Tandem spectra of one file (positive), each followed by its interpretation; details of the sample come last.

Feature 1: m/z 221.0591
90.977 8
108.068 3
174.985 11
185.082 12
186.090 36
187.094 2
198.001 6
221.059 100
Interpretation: Best ion formula, uncertain: C10H10ClN4+. The call may need more than this one scan. (p = 0.68). Elutes at 3.0 min.
Peak assignments: 221.059 = C10H10ClN4+ (precursor); 185.082 = C10H9N4+ loss of HCl
Structure candidates for C10H9ClN4 [M+H]+, most likely first: 0.04 4-N-(6-chloropyridazin-3-yl)benzene-1,4-diamine, Nc1ccc(Nc2ccc(Cl)nn2)cc1; 0.04 Nc1ccc(Nc2nccc(Cl)n2)cc1 (in silico); 0.04 4-N-(5-chloropyrimidin-2-yl)benzene-1,4-diamine, Nc1ccc(Nc2ncc(Cl)cn2)cc1; 0.88 something else

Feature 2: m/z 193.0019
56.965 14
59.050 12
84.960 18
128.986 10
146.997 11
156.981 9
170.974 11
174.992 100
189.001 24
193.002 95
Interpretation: Mass differences fit H2O to 174.992, CH2O2 to 146.997. Elutes at 0.4 min.

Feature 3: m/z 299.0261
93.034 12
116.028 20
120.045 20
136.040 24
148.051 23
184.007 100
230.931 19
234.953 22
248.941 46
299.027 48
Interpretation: C10H11N4O3S2+; most likely C10H10N4O3S2 as [M+H]+. No structure assigned. This scan alone may not settle the call. (p = 0.75). Elutes at 2.9 min.
Peak assignments: 299.027 = C10H11N4O3S2+ (precursor); 184.007 = C7H6NO3S+; 148.051 = C7H6N3O+; 136.040 = C7H6NO2+; 120.045 = C7H6NO+; 116.028 = C3H6N3S+; 93.034 = C6H5O+
Structure candidates for C10H10N4O3S2 [M+H]+, most likely first: 0.08 Cc1nnc(NS(=O)(=O)c2ccc(NC=O)cc2)s1 (in silico); 0.03 4-[(5-methyl-1,3,4-thiadiazol-2-yl)sulfamoyl]benzamide, Cc1nnc(NS(=O)(=O)c2ccc(C(N)=O)cc2)s1; 0.89 something else

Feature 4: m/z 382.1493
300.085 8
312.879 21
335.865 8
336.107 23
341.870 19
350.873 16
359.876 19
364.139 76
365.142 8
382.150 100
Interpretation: Mass differences fit H2O to 364.139, C2H6O to 336.107. Formula candidates: C18H24NO8+ (score 0.55, explains 36%). The first would be C18H23NO8 as [M+H]+. Under C18H24NO8+: fragment formulas: 364.139 C18H22NO7+, 336.107 C16H18NO7+, 300.085 C16H14NO5+. Elutes at 2.1 min.

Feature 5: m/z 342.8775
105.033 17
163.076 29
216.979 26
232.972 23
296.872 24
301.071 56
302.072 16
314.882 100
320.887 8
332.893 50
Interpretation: Likely inorganic or metal-containing ion. (p = 0.80). Elutes at 1.9 min.

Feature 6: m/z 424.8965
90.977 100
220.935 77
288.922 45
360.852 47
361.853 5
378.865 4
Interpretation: Likely inorganic or metal-containing ion. (p = 0.80). Elutes at 0.3 min.

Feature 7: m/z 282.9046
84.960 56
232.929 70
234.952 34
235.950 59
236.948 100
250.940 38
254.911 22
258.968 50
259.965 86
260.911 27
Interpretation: Likely inorganic or metal-containing ion. (p = 0.80). Elutes at 2.4 min.

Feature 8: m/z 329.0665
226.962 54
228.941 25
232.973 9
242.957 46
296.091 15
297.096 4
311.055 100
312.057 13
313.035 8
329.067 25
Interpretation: Likely inorganic or metal-containing ion. (p = 0.80). Elutes at 3.0 min.

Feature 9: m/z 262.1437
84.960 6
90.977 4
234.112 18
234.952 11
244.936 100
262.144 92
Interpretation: Best ion formula, uncertain: C15H20NO3+. Some main peaks are unassigned, so the spectrum may be mixed. Elutes at 1.0 min.

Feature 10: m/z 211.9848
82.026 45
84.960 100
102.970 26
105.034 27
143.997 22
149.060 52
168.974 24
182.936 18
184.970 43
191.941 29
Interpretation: Likely inorganic or metal-containing ion. (p = 0.80). Elutes at 0.9 min.

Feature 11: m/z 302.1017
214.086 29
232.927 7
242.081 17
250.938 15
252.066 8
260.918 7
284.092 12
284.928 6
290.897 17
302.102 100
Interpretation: Mass differences fit H2O to 284.092, C2H4O2 to 242.081. Elutes at 1.0 min.

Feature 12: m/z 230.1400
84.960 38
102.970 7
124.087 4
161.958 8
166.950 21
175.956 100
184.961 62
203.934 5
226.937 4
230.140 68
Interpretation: Best ion formula, uncertain: C12H16N5+. The call may need more than this one scan. Some main peaks are unassigned, so the spectrum may be mixed. Elutes at 3.0 min.

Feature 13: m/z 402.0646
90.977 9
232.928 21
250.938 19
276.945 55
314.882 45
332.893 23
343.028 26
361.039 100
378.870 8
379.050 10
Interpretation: Likely inorganic or metal-containing ion. (p = 0.80). Elutes at 3.0 min.

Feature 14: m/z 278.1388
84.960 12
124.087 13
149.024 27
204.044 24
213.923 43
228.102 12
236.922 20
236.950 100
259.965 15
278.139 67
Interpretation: Best ion formula, uncertain: C13H21NNaO4+. This ion alone may not settle the call. Some main peaks are unassigned, so the spectrum may be mixed. Elutes at 2.8 min.

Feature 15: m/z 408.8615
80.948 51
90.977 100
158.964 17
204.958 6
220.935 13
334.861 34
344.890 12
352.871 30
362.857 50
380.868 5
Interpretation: Mass differences fit CH2O2 to 362.857, C2H2O3 to 334.861. Elutes at 0.3 min.

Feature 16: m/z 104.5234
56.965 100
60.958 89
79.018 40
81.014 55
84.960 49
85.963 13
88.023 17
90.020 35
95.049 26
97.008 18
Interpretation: Unassigned. Elutes at 0.4 min.

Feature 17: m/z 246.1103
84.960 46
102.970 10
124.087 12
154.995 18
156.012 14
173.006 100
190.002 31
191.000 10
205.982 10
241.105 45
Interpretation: Best ion formula, uncertain: C14H16NO3+. This scan alone may not settle the call. Some main peaks are unassigned, so the spectrum may be mixed. Elutes at 2.9 min.

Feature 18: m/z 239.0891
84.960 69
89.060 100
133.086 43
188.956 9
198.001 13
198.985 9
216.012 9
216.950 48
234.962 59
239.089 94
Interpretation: Probably not a sample metabolite as such: calcium adduct ion, CaC10H19N2S+. (p = 0.54). Elutes at 1.2 min.

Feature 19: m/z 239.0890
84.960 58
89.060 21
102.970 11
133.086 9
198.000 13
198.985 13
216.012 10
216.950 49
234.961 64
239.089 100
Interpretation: Probably not a sample metabolite as such: calcium adduct ion, CaC10H19N2S+. (p = 0.54). Elutes at 0.2 min.

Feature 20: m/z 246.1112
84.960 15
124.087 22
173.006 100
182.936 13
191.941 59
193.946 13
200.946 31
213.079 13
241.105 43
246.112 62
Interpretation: Best ion formula, uncertain: C12H17NNaO3+. This ion alone may not settle the call. Some main peaks are unassigned, so the spectrum may be mixed. Elutes at 2.2 min.

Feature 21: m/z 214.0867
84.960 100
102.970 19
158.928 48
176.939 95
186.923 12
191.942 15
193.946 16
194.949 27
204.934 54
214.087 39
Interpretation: Best ion formula, uncertain: C13H12NO2+. This scan alone may not settle the call. Some main peaks are unassigned, so the spectrum may be mixed. Elutes at 2.4 min.

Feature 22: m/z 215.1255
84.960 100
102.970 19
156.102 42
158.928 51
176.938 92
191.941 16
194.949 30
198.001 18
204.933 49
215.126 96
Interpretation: Likely inorganic or metal-containing ion. (p = 0.80). Elutes at 2.3 min.

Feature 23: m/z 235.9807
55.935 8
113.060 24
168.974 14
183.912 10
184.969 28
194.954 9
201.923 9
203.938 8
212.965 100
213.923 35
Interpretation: Likely inorganic or metal-containing ion. (p = 0.80). Elutes at 2.8 min.

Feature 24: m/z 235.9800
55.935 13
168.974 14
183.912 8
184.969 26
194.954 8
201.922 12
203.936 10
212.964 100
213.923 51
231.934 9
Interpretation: Likely inorganic or metal-containing ion. (p = 0.80). Elutes at 2.2 min.

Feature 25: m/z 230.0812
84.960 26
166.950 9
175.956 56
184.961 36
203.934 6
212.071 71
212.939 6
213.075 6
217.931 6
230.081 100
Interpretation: Best ion formula, uncertain: C13H12NO3+. The call may need more than this one scan. Elutes at 2.0 min.

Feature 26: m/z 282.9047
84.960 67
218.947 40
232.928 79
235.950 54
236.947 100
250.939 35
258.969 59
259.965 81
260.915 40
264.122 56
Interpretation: Likely inorganic or metal-containing ion. (p = 0.80). Elutes at 3.1 min.

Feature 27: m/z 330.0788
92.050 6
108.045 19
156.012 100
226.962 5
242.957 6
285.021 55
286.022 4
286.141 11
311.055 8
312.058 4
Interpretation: Mass differences fit C2H7N to 285.021. Formula candidates: C17H16NO4S+ (score 0.64, explains 53%). The first would be C17H15NO4S as [M+H]+. Under C17H16NO4S+: main product ions: 285.021 C15H9O4S+, 156.012 C6H6NO2S+, 108.045 C6H6NO+, 92.050 C6H6N+. Elutes at 3.0 min.

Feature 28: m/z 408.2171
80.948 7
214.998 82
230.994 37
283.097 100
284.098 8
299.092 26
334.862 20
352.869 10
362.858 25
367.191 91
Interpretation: Best ion formula, uncertain: C16H35NNaO9+. This ion alone may not settle the call. Some main peaks are unassigned, so the spectrum may be mixed. Elutes at 2.9 min.

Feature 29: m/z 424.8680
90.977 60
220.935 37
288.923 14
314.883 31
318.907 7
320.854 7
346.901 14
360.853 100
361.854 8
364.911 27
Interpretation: Likely inorganic or metal-containing ion. (p = 0.80). Elutes at 0.3 min.

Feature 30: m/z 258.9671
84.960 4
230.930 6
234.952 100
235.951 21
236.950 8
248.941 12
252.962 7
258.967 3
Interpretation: Likely inorganic or metal-containing ion. (p = 0.80). Elutes at 3.0 min.

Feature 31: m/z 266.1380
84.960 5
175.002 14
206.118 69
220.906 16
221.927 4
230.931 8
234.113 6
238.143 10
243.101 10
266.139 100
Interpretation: C12H21NNaO4+; most likely C12H21NO4 as [M+Na]+. No structure assigned. Class: Carboxylic acids and derivatives. This ion alone may not settle the call. (p = 0.87). Elutes at 2.3 min.
Peak assignments: 266.139 = C12H21NNaO4+ (precursor); 238.143 = C11H21NNaO3+ loss of CO; 206.118 = C12H16NO2+ loss of H5NaO2

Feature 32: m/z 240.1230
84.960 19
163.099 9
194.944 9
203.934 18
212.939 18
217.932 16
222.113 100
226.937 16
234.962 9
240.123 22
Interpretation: Best ion formula, uncertain: C12H18NO4+. The call may need more than this one scan. (p = 0.70). Elutes at 1.6 min.
Peak assignments: 240.123 = C12H18NO4+ (precursor); 222.113 = C12H16NO3+ loss of H2O
Structure candidates for C12H17NO4 [M+H]+, most likely first: 0.08 CC(CO)NC(Cc1ccc(O)cc1)C(=O)O; 0.03 3-(4-hydroxyphenyl)-2-(2-hydroxypropylamino)propanoic acid, CC(O)CNC(Cc1ccc(O)cc1)C(=O)O; 0.89 something else

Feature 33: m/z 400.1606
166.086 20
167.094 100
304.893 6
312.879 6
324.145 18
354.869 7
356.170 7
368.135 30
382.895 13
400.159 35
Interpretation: Mass differences fit CH4O to 368.135. Elutes at 2.3 min.

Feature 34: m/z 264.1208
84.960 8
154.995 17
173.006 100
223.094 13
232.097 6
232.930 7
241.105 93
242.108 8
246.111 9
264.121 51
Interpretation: Best ion formula, uncertain: C14H18NO4+. This scan alone may not settle the call. Some main peaks are unassigned, so the spectrum may be mixed. Elutes at 2.7 min.

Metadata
Instrument: Q Exactive
Study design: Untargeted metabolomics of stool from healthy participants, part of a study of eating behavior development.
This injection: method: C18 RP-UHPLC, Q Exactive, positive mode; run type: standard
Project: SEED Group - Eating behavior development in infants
